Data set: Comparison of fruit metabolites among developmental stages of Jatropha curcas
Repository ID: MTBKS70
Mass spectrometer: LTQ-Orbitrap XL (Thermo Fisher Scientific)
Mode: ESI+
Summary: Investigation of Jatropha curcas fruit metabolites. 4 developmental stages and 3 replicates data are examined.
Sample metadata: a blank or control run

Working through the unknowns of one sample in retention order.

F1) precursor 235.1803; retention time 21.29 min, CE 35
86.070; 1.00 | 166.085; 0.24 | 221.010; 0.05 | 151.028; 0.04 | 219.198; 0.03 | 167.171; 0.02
Best ion formula, uncertain: C14H23N2O+. Some main peaks are unassigned, so the spectrum may be mixed.

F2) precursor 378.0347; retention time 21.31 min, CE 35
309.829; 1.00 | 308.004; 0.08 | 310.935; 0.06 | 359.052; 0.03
Likely inorganic or metal-containing ion. Estimated probability 0.65.

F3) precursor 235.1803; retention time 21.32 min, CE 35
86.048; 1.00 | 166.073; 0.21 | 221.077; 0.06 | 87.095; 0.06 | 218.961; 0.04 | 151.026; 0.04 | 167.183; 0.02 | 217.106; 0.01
Best ion formula, uncertain: C14H23N2O+. Estimated probability 0.61.

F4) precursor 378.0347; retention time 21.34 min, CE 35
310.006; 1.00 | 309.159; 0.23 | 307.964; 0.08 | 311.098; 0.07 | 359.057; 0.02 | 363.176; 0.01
Likely inorganic or metal-containing ion. A better scan would help confirm this. Estimated probability 0.78.

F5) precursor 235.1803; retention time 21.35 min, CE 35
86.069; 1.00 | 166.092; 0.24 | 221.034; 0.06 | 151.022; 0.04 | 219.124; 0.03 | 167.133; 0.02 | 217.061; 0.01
Best ion formula, uncertain: C14H23N2O+. Some main peaks are unassigned, so the spectrum may be mixed.

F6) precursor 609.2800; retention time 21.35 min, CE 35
449.218; 1.00 | 398.257; 0.99 | 448.207; 0.76 | 397.215; 0.62 | 578.298; 0.33 | 195.042; 0.16 C8H7N2O4+ | 366.257; 0.12 | 436.205; 0.11 | 369.322; 0.10 | 437.221; 0.10 | 368.162; 0.10 | 577.431; 0.10 | 365.295; 0.09 C25H37N2+ | 236.252; 0.07 | 196.109; 0.06 | 592.232; 0.05 | 593.227; 0.04 | 237.284; 0.04 | 435.149; 0.03 | 434.178; 0.03 | 174.084; 0.03 | 224.250; 0.03
[M+H]+ of C33H40N2O9; best candidate, uncertain: Reserpine, COC(=O)C1C2CC3c4[nH]c5cc(OC)ccc5c4CCN3CC2CC(OC(=O)c2cc(OC)c(OC)c(OC)c2)C1OC. A better scan would help confirm this. Estimated probability 0.52.
Possible structures for C33H40N2O9 [M+H]+ (probability): 0.52 Reserpine, COC(=O)C1C2CC3c4[nH]c5cc(OC)ccc5c4CCN3CC2CC(OC(=O)c2cc(OC)c(OC)c(OC)c2)C1OC; 0.05 Methoserpidine, COC(=O)C1C2CC3c4[nH]c5ccc(OC)cc5c4CCN3CC2CC(OC(=O)c2cc(OC)c(OC)c(OC)c2)C1OC; 0.43 not listed

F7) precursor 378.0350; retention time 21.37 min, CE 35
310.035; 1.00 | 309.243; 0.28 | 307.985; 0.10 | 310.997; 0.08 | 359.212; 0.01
Likely inorganic or metal-containing ion. A better scan would help confirm this. Estimated probability 0.78.

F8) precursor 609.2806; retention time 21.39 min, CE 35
448.272; 1.00 | 449.192; 0.98 | 398.303; 0.96 | 397.282; 0.83 | 578.283; 0.44 | 195.163; 0.22 | 366.231; 0.15 | 577.249; 0.13 C32H37N2O8+ (CH4O lost) | 436.194; 0.12 C22H30NO8+ | 437.309; 0.12 | 365.228; 0.11 | 368.203; 0.10 C26H26NO+ | 369.211; 0.10 | 236.182; 0.09 | 196.111; 0.08 C14H14N+ | 435.429; 0.05 | 592.413; 0.05 | 237.185; 0.04 C15H25O2+ | 174.064; 0.04 | 337.136; 0.04 | 434.212; 0.03 | 349.194; 0.03
[M+H]+ of C33H40N2O9; best candidate, uncertain: Reserpine, COC(=O)C1C2CC3c4[nH]c5cc(OC)ccc5c4CCN3CC2CC(OC(=O)c2cc(OC)c(OC)c(OC)c2)C1OC. A better scan would help confirm this. Estimated probability 0.52.
Possible structures for C33H40N2O9 [M+H]+ (probability): 0.52 Reserpine, COC(=O)C1C2CC3c4[nH]c5cc(OC)ccc5c4CCN3CC2CC(OC(=O)c2cc(OC)c(OC)c(OC)c2)C1OC; 0.05 Methoserpidine, COC(=O)C1C2CC3c4[nH]c5ccc(OC)cc5c4CCN3CC2CC(OC(=O)c2cc(OC)c(OC)c(OC)c2)C1OC; 0.43 not listed

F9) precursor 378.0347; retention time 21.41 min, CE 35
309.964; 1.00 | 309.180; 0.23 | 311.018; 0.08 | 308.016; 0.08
Likely inorganic or metal-containing ion. A better scan would help confirm this. Estimated probability 0.78.

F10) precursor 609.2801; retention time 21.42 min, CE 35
398.256; 1.00 | 449.225; 0.91 | 448.187; 0.86 | 397.220; 0.73 | 578.281; 0.39 | 195.030; 0.18 C9H7O5+ | 436.027; 0.17 | 366.275; 0.14 | 437.169; 0.13 C24H25N2O6+ | 365.339; 0.12 | 368.195; 0.10 | 369.212; 0.10 | 577.246; 0.09 | 236.104; 0.08 | 196.166; 0.06 | 592.276; 0.05 | 593.255; 0.04 | 237.195; 0.04 | 174.056; 0.03 | 192.208; 0.03 | 224.211; 0.02 | 434.163; 0.02
[M+H]+ of C33H40N2O9; best candidate, uncertain: Reserpine, COC(=O)C1C2CC3c4[nH]c5cc(OC)ccc5c4CCN3CC2CC(OC(=O)c2cc(OC)c(OC)c(OC)c2)C1OC. A better scan would help confirm this. Estimated probability 0.52.
Possible structures for C33H40N2O9 [M+H]+ (probability): 0.52 Reserpine, COC(=O)C1C2CC3c4[nH]c5cc(OC)ccc5c4CCN3CC2CC(OC(=O)c2cc(OC)c(OC)c(OC)c2)C1OC; 0.05 Methoserpidine, COC(=O)C1C2CC3c4[nH]c5ccc(OC)cc5c4CCN3CC2CC(OC(=O)c2cc(OC)c(OC)c(OC)c2)C1OC; 0.43 not listed

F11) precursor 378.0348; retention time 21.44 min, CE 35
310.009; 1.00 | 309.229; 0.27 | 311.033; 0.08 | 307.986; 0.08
Likely inorganic or metal-containing ion. A better scan would help confirm this. Estimated probability 0.78.

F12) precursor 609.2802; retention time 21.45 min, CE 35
398.283; 1.00 C29H36N+ | 449.302; 0.90 C30H41O3+ | 448.295; 0.88 | 397.228; 0.70 C27H29N2O+ | 578.270; 0.38 | 195.156; 0.17 | 437.177; 0.16 C22H29O9+ | 366.259; 0.14 | 436.214; 0.12 C26H30NO5+ | 369.247; 0.10 | 365.220; 0.09 | 368.238; 0.08 C27H30N+ | 236.143; 0.08 C17H18N+ | 577.243; 0.07 | 196.161; 0.07 | 592.309; 0.05 | 237.193; 0.04 | 435.301; 0.04 | 192.206; 0.03 | 593.271; 0.03 | 337.315; 0.03 | 174.210; 0.03
[M+H]+ of C33H40N2O9; best candidate, uncertain: Reserpine, COC(=O)C1C2CC3c4[nH]c5cc(OC)ccc5c4CCN3CC2CC(OC(=O)c2cc(OC)c(OC)c(OC)c2)C1OC. A better scan would help confirm this. Estimated probability 0.52.
Possible structures for C33H40N2O9 [M+H]+ (probability): 0.52 Reserpine, COC(=O)C1C2CC3c4[nH]c5cc(OC)ccc5c4CCN3CC2CC(OC(=O)c2cc(OC)c(OC)c(OC)c2)C1OC; 0.05 Methoserpidine, COC(=O)C1C2CC3c4[nH]c5ccc(OC)cc5c4CCN3CC2CC(OC(=O)c2cc(OC)c(OC)c(OC)c2)C1OC; 0.43 not listed

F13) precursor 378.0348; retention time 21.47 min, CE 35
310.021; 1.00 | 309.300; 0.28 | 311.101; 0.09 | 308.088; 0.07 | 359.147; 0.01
Likely inorganic or metal-containing ion. A better scan would help confirm this. Estimated probability 0.78.

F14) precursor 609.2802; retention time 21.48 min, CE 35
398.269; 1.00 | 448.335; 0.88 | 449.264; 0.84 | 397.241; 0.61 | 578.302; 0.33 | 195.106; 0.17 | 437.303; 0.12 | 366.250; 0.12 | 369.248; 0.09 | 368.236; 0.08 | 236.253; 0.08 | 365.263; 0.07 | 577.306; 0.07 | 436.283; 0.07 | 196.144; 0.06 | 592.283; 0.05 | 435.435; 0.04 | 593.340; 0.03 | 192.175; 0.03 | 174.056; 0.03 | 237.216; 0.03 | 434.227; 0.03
Best ion formula, uncertain: C33H41N2O9+. A better scan would help confirm this.

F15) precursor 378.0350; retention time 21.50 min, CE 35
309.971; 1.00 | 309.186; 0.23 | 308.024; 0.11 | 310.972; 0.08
Likely inorganic or metal-containing ion. Estimated probability 0.80.

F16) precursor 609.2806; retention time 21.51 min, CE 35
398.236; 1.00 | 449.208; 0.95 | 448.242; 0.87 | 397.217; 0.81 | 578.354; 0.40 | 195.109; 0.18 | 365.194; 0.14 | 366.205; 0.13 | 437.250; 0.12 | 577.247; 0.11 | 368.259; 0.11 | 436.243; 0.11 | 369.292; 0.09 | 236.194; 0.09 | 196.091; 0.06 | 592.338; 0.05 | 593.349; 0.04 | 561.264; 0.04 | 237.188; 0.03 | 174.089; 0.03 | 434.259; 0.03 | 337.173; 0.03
Best ion formula, uncertain: C33H41N2O9+.

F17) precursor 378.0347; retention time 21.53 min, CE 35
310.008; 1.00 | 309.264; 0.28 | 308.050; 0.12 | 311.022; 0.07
Likely inorganic or metal-containing ion. A better scan would help confirm this. Estimated probability 0.78.

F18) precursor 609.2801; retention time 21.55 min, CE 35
449.245; 1.00 | 398.258; 0.97 | 448.221; 0.78 | 397.233; 0.69 C20H33N2O6+ | 578.270; 0.34 | 195.123; 0.17 C8H19O5+ | 366.253; 0.14 | 436.173; 0.11 | 437.241; 0.11 | 365.226; 0.11 | 369.166; 0.10 C17H25N2O7+ | 368.186; 0.10 C22H26NO4+ | 577.302; 0.08 | 236.244; 0.08 | 196.189; 0.07 | 592.284; 0.06 | 593.355; 0.04 | 434.125; 0.03 | 380.321; 0.03 | 399.242; 0.02 | 174.139; 0.02 | 237.212; 0.02
[M+H]+ of C33H40N2O9; best candidate, uncertain: Reserpine, COC(=O)C1C2CC3c4[nH]c5cc(OC)ccc5c4CCN3CC2CC(OC(=O)c2cc(OC)c(OC)c(OC)c2)C1OC. A better scan would help confirm this. Estimated probability 0.52.
Possible structures for C33H40N2O9 [M+H]+ (probability): 0.52 Reserpine, COC(=O)C1C2CC3c4[nH]c5cc(OC)ccc5c4CCN3CC2CC(OC(=O)c2cc(OC)c(OC)c(OC)c2)C1OC; 0.05 Methoserpidine, COC(=O)C1C2CC3c4[nH]c5ccc(OC)cc5c4CCN3CC2CC(OC(=O)c2cc(OC)c(OC)c(OC)c2)C1OC; 0.43 not listed

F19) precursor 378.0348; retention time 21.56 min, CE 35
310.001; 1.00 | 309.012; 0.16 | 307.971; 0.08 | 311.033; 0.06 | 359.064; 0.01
Likely inorganic or metal-containing ion. A better scan would help confirm this. Estimated probability 0.78.

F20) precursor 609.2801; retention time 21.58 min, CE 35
398.256; 1.00 | 449.242; 0.97 C27H33N2O4+ | 448.259; 0.83 | 397.244; 0.77 | 578.239; 0.37 C32H36NO9+ (CH5N lost) | 195.106; 0.19 | 366.345; 0.14 | 437.177; 0.12 C22H29O9+ | 369.300; 0.10 | 368.117; 0.10 | 365.166; 0.09 | 577.254; 0.09 C32H37N2O8+ (CH4O lost) | 436.263; 0.08 C31H34NO+ | 236.260; 0.07 | 196.155; 0.06 | 435.453; 0.06 | 592.297; 0.05 | 593.270; 0.04 | 174.105; 0.04 | 237.102; 0.03 | 223.953; 0.03 | 337.199; 0.03
[M+H]+ of C33H40N2O9; best candidate, uncertain: Reserpine, COC(=O)C1C2CC3c4[nH]c5cc(OC)ccc5c4CCN3CC2CC(OC(=O)c2cc(OC)c(OC)c(OC)c2)C1OC. A better scan would help confirm this. Estimated probability 0.52.
Possible structures for C33H40N2O9 [M+H]+ (probability): 0.52 Reserpine, COC(=O)C1C2CC3c4[nH]c5cc(OC)ccc5c4CCN3CC2CC(OC(=O)c2cc(OC)c(OC)c(OC)c2)C1OC; 0.05 Methoserpidine, COC(=O)C1C2CC3c4[nH]c5ccc(OC)cc5c4CCN3CC2CC(OC(=O)c2cc(OC)c(OC)c(OC)c2)C1OC; 0.43 not listed

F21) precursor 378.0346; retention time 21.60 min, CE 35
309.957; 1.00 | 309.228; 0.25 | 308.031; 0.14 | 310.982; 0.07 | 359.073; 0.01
Likely inorganic or metal-containing ion. Estimated probability 0.80.

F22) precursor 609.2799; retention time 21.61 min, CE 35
449.218; 1.00 | 398.252; 0.96 | 448.236; 0.89 | 397.352; 0.83 | 578.342; 0.37 | 195.043; 0.21 C13H7O2+ | 437.284; 0.15 C32H37O+ | 366.222; 0.14 C27H28N+ | 436.259; 0.11 | 369.328; 0.10 | 592.071; 0.10 | 236.056; 0.10 C11H10NO5+ | 365.233; 0.09 C21H33O5+ | 577.212; 0.09 | 368.193; 0.09 C15H30NO9+ | 196.157; 0.07 | 593.205; 0.06 | 435.431; 0.05 | 174.166; 0.05 | 237.157; 0.04 | 464.159; 0.03 | 224.236; 0.03
[M+H]+ of C33H40N2O9; best candidate, uncertain: Reserpine, COC(=O)C1C2CC3c4[nH]c5cc(OC)ccc5c4CCN3CC2CC(OC(=O)c2cc(OC)c(OC)c(OC)c2)C1OC. A better scan would help confirm this. Estimated probability 0.52.
Possible structures for C33H40N2O9 [M+H]+ (probability): 0.52 Reserpine, COC(=O)C1C2CC3c4[nH]c5cc(OC)ccc5c4CCN3CC2CC(OC(=O)c2cc(OC)c(OC)c(OC)c2)C1OC; 0.05 Methoserpidine, COC(=O)C1C2CC3c4[nH]c5ccc(OC)cc5c4CCN3CC2CC(OC(=O)c2cc(OC)c(OC)c(OC)c2)C1OC; 0.43 not listed
